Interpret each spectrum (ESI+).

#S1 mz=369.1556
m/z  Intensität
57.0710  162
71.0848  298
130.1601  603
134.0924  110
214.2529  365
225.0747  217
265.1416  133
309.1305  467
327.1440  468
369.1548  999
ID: Precursor loses C2H2O to 327.1440. Eluted at 14.1 min.

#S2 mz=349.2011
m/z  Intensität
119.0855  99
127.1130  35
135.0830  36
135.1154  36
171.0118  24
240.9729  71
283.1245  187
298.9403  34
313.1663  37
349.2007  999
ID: Tentative composition C18H30NaO5+. Another ion of the same compound would help confirm this. Eluted at 14.4 min.

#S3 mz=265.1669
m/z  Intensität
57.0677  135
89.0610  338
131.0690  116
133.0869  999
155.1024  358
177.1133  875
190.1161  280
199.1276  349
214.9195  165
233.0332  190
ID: The ion at 133.0869 would be the monomer if this is a proton-bound dimer. Eluted at 14.6 min.

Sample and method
Organism or sample type: Mus musculus
Acquired on: 6545 Q-TOF LC/MS
Preparation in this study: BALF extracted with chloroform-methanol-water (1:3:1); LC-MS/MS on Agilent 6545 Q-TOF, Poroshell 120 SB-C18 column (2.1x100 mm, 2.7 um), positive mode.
Extract: chloroform-methanol-water (1:3:1)
Health: ARDS model
Latitude and longitude as deposited: 40.00 N, 83.02 W
Treatment: sham (no EV treatment)
Material: bronchoalveolar lavage fluid
Project: Metadata upload MSV000089900 -GNPS - Untargeted metabolomics of mice BALF (treatment of ARDS with engineered EVs) (POSITIVE mode)
